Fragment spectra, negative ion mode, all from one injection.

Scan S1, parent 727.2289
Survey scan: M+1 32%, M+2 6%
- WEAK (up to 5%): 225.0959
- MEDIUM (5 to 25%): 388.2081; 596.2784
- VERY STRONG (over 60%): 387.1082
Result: Formula candidates: C33H45O14P2-, score 0.52. If right, neutral C33H46O14P2, [M-H]-. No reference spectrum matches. RT = 24.9 min CE 35.

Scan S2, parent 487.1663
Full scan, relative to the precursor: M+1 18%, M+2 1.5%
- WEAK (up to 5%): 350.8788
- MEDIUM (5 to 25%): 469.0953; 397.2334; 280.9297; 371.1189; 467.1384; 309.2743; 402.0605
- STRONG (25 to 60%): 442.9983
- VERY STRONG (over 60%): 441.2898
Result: Tentative composition C18H31O15-. Some main peaks are unassigned, so the spectrum may be mixed. RT = 28.0 min CE 35.

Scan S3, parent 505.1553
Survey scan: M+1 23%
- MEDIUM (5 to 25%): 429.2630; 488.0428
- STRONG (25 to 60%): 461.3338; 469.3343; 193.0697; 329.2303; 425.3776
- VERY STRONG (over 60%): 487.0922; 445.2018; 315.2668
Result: Tentative composition C21H29O14-. Another ion of the same compound would help confirm this. Some main peaks are unassigned, so the spectrum may be mixed. RT = 31.5 min CE 35.

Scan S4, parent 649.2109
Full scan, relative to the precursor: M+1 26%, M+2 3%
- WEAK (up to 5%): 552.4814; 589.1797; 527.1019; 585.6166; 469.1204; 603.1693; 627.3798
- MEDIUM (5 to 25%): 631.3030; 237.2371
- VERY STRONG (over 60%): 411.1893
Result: Formula: undetermined. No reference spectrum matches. RT = 31.0 min CE 35.

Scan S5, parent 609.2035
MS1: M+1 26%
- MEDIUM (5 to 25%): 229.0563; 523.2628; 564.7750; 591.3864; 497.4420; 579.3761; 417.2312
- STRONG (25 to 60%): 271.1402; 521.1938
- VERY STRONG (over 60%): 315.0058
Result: Tentative composition C25H37O17-. Confidence 0.58. RT = 28.6 min CE 35.
Fragment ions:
- 229.0563 C6H13O9-
- 271.1402 C10H23O8-
- 315.0058 C4H11O16-

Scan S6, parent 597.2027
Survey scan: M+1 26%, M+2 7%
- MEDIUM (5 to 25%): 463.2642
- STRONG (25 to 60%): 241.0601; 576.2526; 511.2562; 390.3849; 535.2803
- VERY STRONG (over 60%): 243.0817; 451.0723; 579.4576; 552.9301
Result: Tentative composition C24H37O17-. Some main peaks are unassigned, so the spectrum may be mixed. RT = 27.7 min CE 35.

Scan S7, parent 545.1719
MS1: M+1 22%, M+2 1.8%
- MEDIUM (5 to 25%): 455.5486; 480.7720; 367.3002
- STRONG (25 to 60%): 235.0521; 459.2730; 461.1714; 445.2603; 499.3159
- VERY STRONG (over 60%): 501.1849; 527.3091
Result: Tentative composition C20H33O17-. Some main peaks are unassigned, so the spectrum may be mixed. RT = 31.0 min CE 35.

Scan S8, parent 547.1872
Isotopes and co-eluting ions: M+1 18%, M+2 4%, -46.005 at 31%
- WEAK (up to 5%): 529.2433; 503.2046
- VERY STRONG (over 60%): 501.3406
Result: Tentative composition C20H35O17-. A better scan would help confirm this. Some main peaks are unassigned, so the spectrum may be mixed. RT = 25.3 min CE 35.

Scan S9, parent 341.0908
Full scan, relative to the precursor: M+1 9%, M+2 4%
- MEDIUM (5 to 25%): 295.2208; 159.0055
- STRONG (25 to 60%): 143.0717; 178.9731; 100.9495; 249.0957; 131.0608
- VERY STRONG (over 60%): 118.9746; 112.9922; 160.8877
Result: Formula: undetermined. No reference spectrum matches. RT = 30.4 min CE 35.

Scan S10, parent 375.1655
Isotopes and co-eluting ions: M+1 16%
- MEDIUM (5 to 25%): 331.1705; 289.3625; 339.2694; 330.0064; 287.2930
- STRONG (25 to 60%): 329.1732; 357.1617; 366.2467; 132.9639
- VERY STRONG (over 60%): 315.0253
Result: Tentative composition C17H27O9-. Some main peaks are unassigned, so the spectrum may be mixed. RT = 30.0 min CE 35.

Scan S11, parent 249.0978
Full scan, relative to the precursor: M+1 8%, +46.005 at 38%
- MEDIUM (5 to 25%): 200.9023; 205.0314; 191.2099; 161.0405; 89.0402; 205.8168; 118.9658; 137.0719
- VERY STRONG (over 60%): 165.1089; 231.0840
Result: Formula: undetermined. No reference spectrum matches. RT = 28.5 min CE 35.

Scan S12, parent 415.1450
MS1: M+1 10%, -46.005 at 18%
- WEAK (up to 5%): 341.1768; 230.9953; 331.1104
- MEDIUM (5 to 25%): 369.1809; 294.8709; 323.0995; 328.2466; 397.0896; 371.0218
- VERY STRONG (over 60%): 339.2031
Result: Tentative composition C15H27O13-. Some main peaks are unassigned, so the spectrum may be mixed. RT = 21.4 min CE 35.

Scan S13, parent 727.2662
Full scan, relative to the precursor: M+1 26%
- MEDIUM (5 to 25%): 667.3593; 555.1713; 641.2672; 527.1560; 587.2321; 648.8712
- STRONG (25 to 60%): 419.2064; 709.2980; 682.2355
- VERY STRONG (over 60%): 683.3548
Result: Tentative composition C30H47O20-. Some main peaks are unassigned, so the spectrum may be mixed. RT = 32.8 min CE 35.

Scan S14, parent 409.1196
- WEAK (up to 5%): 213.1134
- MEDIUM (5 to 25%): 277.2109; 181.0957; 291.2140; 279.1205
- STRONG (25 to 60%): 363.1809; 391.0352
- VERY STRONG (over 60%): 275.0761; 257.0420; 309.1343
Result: Formula candidates: C20H20F3N2O2S-, score 0.35. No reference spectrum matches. The spectrum may be mixed. RT = 31.5 min CE 35.

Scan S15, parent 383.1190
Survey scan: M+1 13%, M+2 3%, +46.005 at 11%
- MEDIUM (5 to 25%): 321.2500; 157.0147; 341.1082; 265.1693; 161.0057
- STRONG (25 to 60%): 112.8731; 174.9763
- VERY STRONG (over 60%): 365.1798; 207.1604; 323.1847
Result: Tentative composition C14H23O12-. Some main peaks are unassigned, so the spectrum may be mixed. RT = 20.9 min CE 35.

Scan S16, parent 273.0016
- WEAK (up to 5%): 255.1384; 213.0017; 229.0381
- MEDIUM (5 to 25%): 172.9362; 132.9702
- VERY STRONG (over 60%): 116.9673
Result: Reads as inorganic or metal-containing ion. Confidence 0.65. RT = 22.8 min CE 35.

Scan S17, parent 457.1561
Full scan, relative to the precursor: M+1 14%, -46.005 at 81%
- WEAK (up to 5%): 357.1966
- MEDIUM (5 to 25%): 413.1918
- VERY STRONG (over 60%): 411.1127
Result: Tentative composition C17H29O14-. A better scan would help confirm this. Confidence 0.79. RT = 27.1 min CE 35.
Fragment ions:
- 411.1127 C15H23O13- (loss of C2H6O)

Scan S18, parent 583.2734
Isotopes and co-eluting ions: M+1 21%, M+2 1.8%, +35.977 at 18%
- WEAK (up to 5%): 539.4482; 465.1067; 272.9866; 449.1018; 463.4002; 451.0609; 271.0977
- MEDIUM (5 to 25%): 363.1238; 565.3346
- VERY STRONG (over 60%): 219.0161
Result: Formula: undetermined. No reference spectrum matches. RT = 29.6 min CE 35.

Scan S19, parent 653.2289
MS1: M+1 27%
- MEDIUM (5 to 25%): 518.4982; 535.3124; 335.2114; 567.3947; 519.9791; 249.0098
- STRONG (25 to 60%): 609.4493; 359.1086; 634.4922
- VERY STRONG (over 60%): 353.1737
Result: Tentative composition C27H41O18-. Some main peaks are unassigned, so the spectrum may be mixed. RT = 28.9 min CE 35.

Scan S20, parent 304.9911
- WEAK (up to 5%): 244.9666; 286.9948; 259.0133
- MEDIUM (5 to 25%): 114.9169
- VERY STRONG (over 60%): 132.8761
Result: Reads as inorganic or metal-containing ion. Confidence 0.65. RT = 19.8 min CE 35.

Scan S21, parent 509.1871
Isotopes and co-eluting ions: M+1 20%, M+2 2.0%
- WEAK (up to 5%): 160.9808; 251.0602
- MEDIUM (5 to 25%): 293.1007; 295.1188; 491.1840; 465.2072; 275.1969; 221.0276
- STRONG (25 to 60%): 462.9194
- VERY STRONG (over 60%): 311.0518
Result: Tentative composition C21H33O14-. Another ion of the same compound would help confirm this. Some main peaks are unassigned, so the spectrum may be mixed. RT = 30.0 min CE 35.

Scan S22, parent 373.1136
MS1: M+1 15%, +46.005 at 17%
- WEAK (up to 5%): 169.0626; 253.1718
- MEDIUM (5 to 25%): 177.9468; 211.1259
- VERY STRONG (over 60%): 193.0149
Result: Tentative composition C16H21O10-. Confidence 0.59. RT = 31.7 min CE 35.
Fragment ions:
- 193.0149 C9H5O5- (loss of C7H16O5)

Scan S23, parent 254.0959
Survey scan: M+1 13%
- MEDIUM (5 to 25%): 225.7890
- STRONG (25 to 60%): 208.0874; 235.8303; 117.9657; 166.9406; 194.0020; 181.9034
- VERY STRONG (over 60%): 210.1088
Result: Tentative composition C9H17O8-. What was isolated is the M+1 isotope of that ion. RT = 22.7 min CE 35.

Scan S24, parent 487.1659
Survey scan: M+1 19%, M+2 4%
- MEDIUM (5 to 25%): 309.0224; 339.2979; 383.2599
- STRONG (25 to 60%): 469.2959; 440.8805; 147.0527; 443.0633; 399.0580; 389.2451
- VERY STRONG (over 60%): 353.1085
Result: Tentative composition C18H31O15-. Some main peaks are unassigned, so the spectrum may be mixed. RT = 23.5 min CE 35.

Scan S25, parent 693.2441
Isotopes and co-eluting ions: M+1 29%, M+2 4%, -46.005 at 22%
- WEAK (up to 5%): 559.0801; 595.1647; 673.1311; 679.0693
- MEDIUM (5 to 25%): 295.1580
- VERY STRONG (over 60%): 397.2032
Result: Formula candidates: C39H37N2O10-, score 0.11. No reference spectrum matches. RT = 25.3 min CE 35.

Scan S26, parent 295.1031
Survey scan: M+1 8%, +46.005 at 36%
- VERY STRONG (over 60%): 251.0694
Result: Tentative composition C11H19O9-. Another ion of the same compound would help confirm this. Some main peaks are unassigned, so the spectrum may be mixed. RT = 24.6 min CE 35.

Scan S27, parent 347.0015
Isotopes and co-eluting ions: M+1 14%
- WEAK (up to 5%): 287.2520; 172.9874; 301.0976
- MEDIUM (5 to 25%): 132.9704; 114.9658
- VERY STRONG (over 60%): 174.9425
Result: Reads as inorganic or metal-containing ion. A better scan would help confirm this. Confidence 0.78. RT = 18.7 min CE 35.

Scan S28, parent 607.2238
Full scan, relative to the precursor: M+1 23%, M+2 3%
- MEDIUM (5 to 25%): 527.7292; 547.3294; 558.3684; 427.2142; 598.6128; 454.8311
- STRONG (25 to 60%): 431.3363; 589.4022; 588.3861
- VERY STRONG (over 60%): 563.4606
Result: Tentative composition C26H39O16-. Some main peaks are unassigned, so the spectrum may be mixed. RT = 33.1 min CE 35.

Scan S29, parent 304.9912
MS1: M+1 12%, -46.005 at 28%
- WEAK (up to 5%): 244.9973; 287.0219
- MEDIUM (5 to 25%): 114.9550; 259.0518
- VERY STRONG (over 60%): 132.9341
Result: Reads as inorganic or metal-containing ion. Confidence 0.65. RT = 18.9 min CE 35.

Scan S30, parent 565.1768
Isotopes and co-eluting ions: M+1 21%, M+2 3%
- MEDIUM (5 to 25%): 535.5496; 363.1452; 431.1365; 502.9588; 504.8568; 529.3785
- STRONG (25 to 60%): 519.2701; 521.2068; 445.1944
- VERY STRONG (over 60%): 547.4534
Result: Tentative composition C23H33O16-. Some main peaks are unassigned, so the spectrum may be mixed. RT = 33.3 min CE 35.

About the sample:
Listed for the study as a whole: Petroselinum crispum, blank sample
Acquired on: LTQ-FT (Thermo Fisher Scientific)
This injection: organism: Petroselinum crispum; tissue: shoot; treatment: cultivation shelf grown, 15N labeled; cultivar: Paramount
Study: LC-MS analysis of parsley
